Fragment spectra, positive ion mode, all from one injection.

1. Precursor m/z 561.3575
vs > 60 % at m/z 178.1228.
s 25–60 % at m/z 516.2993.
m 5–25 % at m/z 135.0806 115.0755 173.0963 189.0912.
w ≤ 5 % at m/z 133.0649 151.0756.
Best ion formula, uncertain: C24H53N2O12+. Another ion of the same compound would help confirm this. Confidence 0.55. RT 4.2 min.
Peak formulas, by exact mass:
  115.0755 C6H11O2+
  135.0806 C9H11O+
  173.0963 C12H13O+
  178.1228 C11H16NO+
  189.0912 C12H13O2+

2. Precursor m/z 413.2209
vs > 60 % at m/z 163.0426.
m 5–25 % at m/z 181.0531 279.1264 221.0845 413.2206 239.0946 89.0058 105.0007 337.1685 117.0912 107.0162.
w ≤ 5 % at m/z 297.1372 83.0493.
By mass alone: 117.0912 C6H13O2+. Formula candidates: C18H37O8S+ 0.11. RT 4.6 min.

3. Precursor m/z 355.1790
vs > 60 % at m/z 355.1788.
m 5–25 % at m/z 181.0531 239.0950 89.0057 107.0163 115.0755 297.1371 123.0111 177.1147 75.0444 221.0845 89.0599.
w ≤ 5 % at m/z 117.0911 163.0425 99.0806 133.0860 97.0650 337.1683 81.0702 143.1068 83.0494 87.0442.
Precursor loses H2O to 337.1683. By mass alone: 143.1068 C8H15O2+, 133.0860 C6H13O3+, 117.0911 C6H13O2+, 115.0755 C6H11O2+, 99.0806 C6H11O+, 97.0650 C6H9O+, 89.0599 C4H9O2+, 87.0442 C4H7O2+, 83.0494 C5H7O+, 81.0702 C6H9+, 75.0444 C3H7O2+. Often a marker: 133.0860 (polyethylene glycol unit), 89.0599 (polyethylene glycol unit); isomers are possible. RT 4.4 min.

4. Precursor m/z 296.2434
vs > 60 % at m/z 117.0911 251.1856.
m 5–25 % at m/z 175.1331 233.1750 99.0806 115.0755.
[M+NH4]+ of C14H30O5; best candidate, uncertain: CCOCC(C)OCC(C)OCC(C)OCC(C)O. Likely class: Organooxygen compounds. Confidence 0.62. RT 4.7 min.
Peak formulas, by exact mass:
  99.0806 C6H11O+
  115.0755 C6H11O2+
  117.0911 C6H13O2+
  233.1750 C12H25O4+
  251.1856 C12H27O5+
Candidates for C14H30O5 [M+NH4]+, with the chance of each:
  CCOCC(C)OCC(C)OCC(C)OCC(C)O 0.62
  2-[2-[2-(2-ethoxypropoxy)propoxy]propoxy]propan-1-ol, CCOC(C)COC(C)COC(C)COC(C)CO 0.06
  other 0.32

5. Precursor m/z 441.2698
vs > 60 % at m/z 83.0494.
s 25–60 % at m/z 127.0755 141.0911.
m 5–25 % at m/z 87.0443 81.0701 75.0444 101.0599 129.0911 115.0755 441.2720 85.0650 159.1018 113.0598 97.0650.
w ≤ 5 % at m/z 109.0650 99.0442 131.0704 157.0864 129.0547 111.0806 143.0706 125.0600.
C20H41O10+; most likely C20H40O10 as [M+H]+. No structure assigned. Confidence 0.88. RT 4.7 min.
Peak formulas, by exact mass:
  75.0444 C3H7O2+
  81.0701 C6H9+
  83.0494 C5H7O+
  85.0650 C5H9O+
  87.0443 C4H7O2+
  97.0650 C6H9O+
  99.0442 C5H7O2+
  101.0599 C5H9O2+
  109.0650 C7H9O+
  113.0598 C6H9O2+
  115.0755 C6H11O2+
  127.0755 C7H11O2+
  129.0911 C7H13O2+
  131.0704 C6H11O3+
  141.0911 C8H13O2+
  159.1018 C8H15O3+
  441.2720 C20H41O10+ (precursor)

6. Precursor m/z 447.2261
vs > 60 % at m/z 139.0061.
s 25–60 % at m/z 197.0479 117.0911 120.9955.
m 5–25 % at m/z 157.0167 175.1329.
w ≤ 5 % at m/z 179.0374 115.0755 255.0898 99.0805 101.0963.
Best ion formula, uncertain: C18H39O10S+. Confidence 0.58. RT 4.7 min.
Peak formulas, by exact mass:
  115.0755 C6H11O2+
  117.0911 C6H13O2+
  120.9955 C3H5O3S+
  139.0061 C3H7O4S+
  157.0167 C3H9O5S+
  175.1329 C9H19O3+
  179.0374 C6H11O4S+
  197.0479 C6H13O5S+

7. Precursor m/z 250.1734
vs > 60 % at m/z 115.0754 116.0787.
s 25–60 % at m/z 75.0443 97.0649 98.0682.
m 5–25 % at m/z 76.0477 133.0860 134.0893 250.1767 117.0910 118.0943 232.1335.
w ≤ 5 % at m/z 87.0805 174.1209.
Best ion formula, uncertain: C12H25O5+. The selected precursor is its M+1 isotope peak. Confidence 0.70. RT 4.5 min.

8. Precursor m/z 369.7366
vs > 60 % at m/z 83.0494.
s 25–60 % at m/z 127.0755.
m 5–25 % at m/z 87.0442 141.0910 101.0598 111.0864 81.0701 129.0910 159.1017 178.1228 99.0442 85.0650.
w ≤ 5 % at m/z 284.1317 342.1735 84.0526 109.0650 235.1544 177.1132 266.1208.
By mass alone: 159.1017 C8H15O3+, 141.0910 C8H13O2+, 129.0910 C7H13O2+, 127.0755 C7H11O2+, 101.0598 C5H9O2+, 99.0442 C5H7O2+, 87.0442 C4H7O2+, 85.0650 C5H9O+, 83.0494 C5H7O+, 81.0701 C6H9+. RT 4.8 min.

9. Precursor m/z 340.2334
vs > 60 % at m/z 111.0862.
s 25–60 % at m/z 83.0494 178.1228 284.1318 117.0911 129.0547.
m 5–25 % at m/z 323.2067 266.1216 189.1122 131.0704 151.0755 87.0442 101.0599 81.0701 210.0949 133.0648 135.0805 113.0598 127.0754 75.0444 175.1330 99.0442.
Best ion formula, uncertain: C15H34NO7+. Confidence 0.84. RT 4.3 min.
Peak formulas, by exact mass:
  75.0444 C3H7O2+
  81.0701 C6H9+
  83.0494 C5H7O+
  87.0442 C4H7O2+
  99.0442 C5H7O2+
  101.0599 C5H9O2+
  113.0598 C6H9O2+
  117.0911 C6H13O2+
  127.0754 C7H11O2+
  129.0547 C6H9O3+
  131.0704 C6H11O3+
  133.0648 C9H9O+
  135.0805 C9H11O+
  151.0755 C9H11O2+
  175.1330 C9H19O3+
  178.1228 C11H16NO+
  323.2067 C15H31O7+

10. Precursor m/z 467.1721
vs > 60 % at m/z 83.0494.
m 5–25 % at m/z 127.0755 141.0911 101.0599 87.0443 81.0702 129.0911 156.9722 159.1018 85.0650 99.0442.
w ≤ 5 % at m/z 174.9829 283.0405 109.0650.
By mass alone: 159.1018 C8H15O3+, 141.0911 C8H13O2+, 129.0911 C7H13O2+, 127.0755 C7H11O2+, 101.0599 C5H9O2+, 99.0442 C5H7O2+, 87.0443 C4H7O2+, 85.0650 C5H9O+, 83.0494 C5H7O+, 81.0702 C6H9+. RT 4.3 min.

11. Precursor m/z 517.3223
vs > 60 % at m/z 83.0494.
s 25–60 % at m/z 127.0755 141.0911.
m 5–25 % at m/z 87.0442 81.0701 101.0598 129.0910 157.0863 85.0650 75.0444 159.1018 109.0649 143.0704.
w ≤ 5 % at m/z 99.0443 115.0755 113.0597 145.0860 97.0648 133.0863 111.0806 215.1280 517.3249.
Best ion formula, uncertain: C23H49O12+. Confidence 0.59. RT 4.6 min.
Peak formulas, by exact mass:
  75.0444 C3H7O2+
  81.0701 C6H9+
  83.0494 C5H7O+
  85.0650 C5H9O+
  87.0442 C4H7O2+
  97.0648 C6H9O+
  99.0443 C5H7O2+
  101.0598 C5H9O2+
  109.0649 C7H9O+
  113.0597 C6H9O2+
  115.0755 C6H11O2+
  127.0755 C7H11O2+
  129.0910 C7H13O2+
  141.0911 C8H13O2+
  143.0704 C7H11O3+
  145.0860 C7H13O3+
  157.0863 C8H13O3+
  159.1018 C8H15O3+
  517.3249 C23H49O12+ (precursor)

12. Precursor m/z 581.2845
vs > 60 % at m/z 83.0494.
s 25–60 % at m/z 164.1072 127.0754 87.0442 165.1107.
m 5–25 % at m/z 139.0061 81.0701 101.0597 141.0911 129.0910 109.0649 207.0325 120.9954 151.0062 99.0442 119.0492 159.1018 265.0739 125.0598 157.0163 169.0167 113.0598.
By mass alone: 164.1072 C10H14NO+, 159.1018 C8H15O3+, 141.0911 C8H13O2+, 129.0910 C7H13O2+, 127.0754 C7H11O2+, 125.0598 C7H9O2+, 113.0598 C6H9O2+, 109.0649 C7H9O+, 101.0597 C5H9O2+, 99.0442 C5H7O2+, 87.0442 C4H7O2+, 83.0494 C5H7O+, 81.0701 C6H9+. RT 4.2 min.

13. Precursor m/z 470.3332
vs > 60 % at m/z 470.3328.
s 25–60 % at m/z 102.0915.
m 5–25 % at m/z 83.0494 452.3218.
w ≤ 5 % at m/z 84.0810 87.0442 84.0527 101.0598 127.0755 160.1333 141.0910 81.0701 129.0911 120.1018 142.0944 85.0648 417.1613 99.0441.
Precursor loses H2O to 452.3218. Formula candidates: C22H48NO9+ 0.87. Assuming C22H48NO9+: main product ions: 452.3218 C22H46NO8+, 160.1333 C8H18NO2+, 141.0910 C8H13O2+, 129.0911 C7H13O2+, 127.0755 C7H11O2+, 120.1018 C5H14NO2+, 102.0915 C5H12NO+, 101.0598 C5H9O2+, 87.0442 C4H7O2+, 85.0648 C5H9O+, 84.0810 C5H10N+, 83.0494 C5H7O+, 81.0701 C6H9+. RT 4.3 min.

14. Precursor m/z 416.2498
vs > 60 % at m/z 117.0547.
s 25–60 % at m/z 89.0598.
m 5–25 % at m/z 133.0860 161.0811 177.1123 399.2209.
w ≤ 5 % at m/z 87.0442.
[M+NH4]+ of C17H34O10; a weak lead is COC(=O)COCCOCCOCCOCCOCCOCCOCCO or something close to it. Confidence 0.52. RT 4.4 min.
Peak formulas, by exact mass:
  89.0598 C4H9O2+
  117.0547 C5H9O3+
  133.0860 C6H13O3+
  161.0811 C7H13O4+
  177.1123 C8H17O4+
Candidates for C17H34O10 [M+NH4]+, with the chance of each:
  COC(=O)COCCOCCOCCOCCOCCOCCOCCO 0.38
  other 0.62

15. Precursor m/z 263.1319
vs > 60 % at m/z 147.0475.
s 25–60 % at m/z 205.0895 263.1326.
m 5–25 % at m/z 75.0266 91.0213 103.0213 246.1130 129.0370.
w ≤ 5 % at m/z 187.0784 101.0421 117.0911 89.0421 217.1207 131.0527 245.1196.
C12H23O4S+; most likely C12H22O4S as [M+H]+. No structure assigned. Confidence 0.75. RT 4.3 min.
Peak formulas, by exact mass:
  75.0266 C3H7S+
  91.0213 C3H7OS+
  101.0421 C5H9S+
  103.0213 C4H7OS+
  129.0370 C6H9OS+
  147.0475 C6H11O2S+
  187.0784 C9H15O2S+
  205.0895 C9H17O3S+
  263.1326 C12H23O4S+ (precursor)
Candidates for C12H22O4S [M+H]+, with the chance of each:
  CC1(C)OCC(CSCC2COC(C)(C)O2)O1 0.25
  other 0.75

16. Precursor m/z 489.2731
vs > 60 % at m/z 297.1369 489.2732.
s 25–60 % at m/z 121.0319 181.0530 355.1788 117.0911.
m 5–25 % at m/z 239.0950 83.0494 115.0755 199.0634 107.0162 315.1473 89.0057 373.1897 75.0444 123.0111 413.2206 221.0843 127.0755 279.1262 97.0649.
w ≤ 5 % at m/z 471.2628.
By mass alone: 127.0755 C7H11O2+, 117.0911 C6H13O2+, 115.0755 C6H11O2+, 97.0649 C6H9O+, 83.0494 C5H7O+, 75.0444 C3H7O2+. Formula candidates: C21H45O10S+ 0.14. RT 4.7 min.

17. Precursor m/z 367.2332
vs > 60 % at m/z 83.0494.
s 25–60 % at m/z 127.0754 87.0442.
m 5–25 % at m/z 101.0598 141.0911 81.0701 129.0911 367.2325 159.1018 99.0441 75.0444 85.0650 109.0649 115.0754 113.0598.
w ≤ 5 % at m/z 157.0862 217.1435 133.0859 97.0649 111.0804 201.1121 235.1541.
C17H35O8+; most likely C17H34O8 as [M+H]+. No structure assigned. Confidence 0.82. RT 4.5 min.
Peak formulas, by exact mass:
  75.0444 C3H7O2+
  81.0701 C6H9+
  83.0494 C5H7O+
  85.0650 C5H9O+
  87.0442 C4H7O2+
  97.0649 C6H9O+
  99.0441 C5H7O2+
  101.0598 C5H9O2+
  109.0649 C7H9O+
  113.0598 C6H9O2+
  115.0754 C6H11O2+
  127.0754 C7H11O2+
  129.0911 C7H13O2+
  133.0859 C6H13O3+
  141.0911 C8H13O2+
  157.0862 C8H13O3+
  159.1018 C8H15O3+
  217.1435 C11H21O4+
  367.2325 C17H35O8+ (precursor)

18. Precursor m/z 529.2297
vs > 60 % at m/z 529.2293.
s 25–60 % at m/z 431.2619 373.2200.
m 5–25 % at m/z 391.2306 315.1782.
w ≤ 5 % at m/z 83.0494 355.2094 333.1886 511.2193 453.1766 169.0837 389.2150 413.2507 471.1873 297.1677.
Best ion formula, uncertain: C20H42NaO12S+. Another ion of the same compound would help confirm this. Confidence 0.87. RT 4.2 min.
Peak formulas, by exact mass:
  83.0494 C5H7O+
  169.0837 C7H14NaO3+
  315.1782 C14H28NaO6+
  333.1886 C14H30NaO7+
  373.2200 C17H34NaO7+
  389.2150 C17H34NaO8+
  391.2306 C17H36NaO8+
  431.2619 C20H40NaO8+
  453.1766 C17H34NaO10S+
  471.1873 C17H36NaO11S+
  511.2193 C20H40NaO11S+
  529.2293 C20H42NaO12S+ (precursor)

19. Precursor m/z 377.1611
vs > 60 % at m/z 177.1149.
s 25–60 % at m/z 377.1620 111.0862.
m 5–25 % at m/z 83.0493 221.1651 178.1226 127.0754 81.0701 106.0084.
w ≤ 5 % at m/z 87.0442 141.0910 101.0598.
By mass alone: 127.0754 C7H11O2+, 83.0493 C5H7O+, 81.0701 C6H9+. RT 4.4 min.

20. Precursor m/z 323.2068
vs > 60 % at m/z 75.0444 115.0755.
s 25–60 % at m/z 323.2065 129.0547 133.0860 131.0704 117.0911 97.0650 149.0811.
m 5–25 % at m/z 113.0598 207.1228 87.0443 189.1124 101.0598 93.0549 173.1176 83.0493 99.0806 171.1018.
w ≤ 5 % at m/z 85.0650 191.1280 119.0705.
Best ion formula, uncertain: C15H31O7+. Confidence 0.82. RT 4.5 min.
Peak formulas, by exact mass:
  75.0444 C3H7O2+
  83.0493 C5H7O+
  85.0650 C5H9O+
  87.0443 C4H7O2+
  93.0549 C3H9O3+
  97.0650 C6H9O+
  99.0806 C6H11O+
  101.0598 C5H9O2+
  113.0598 C6H9O2+
  115.0755 C6H11O2+
  117.0911 C6H13O2+
  119.0705 C5H11O3+
  129.0547 C6H9O3+
  131.0704 C6H11O3+
  133.0860 C6H13O3+
  149.0811 C6H13O4+
  171.1018 C9H15O3+
  173.1176 C9H17O3+
  189.1124 C9H17O4+
  191.1280 C9H19O4+
  207.1228 C9H19O5+
  323.2065 C15H31O7+ (precursor)

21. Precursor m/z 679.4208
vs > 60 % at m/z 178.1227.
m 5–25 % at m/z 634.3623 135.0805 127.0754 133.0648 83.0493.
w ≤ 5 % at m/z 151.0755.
Precursor loses C2H7N to 634.3623. By mass alone: 135.0805 C9H11O+, 127.0754 C7H11O2+, 83.0493 C5H7O+. RT 4.2 min.

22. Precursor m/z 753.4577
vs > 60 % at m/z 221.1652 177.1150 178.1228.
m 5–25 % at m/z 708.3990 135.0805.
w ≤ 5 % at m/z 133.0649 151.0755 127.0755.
Precursor loses C2H7N to 708.3990. By mass alone: 135.0805 C9H11O+. RT 4.3 min.

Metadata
Source given for the study: environmental samples
MS platform: Q Exactive
Preparation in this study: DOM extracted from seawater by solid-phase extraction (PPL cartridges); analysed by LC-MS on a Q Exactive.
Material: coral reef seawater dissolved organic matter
Method: Q Exactive LC-MS
Setting: coral reef
Extract: solid-phase extraction (PPL)
Study: DOM - Curacao Coral Reef
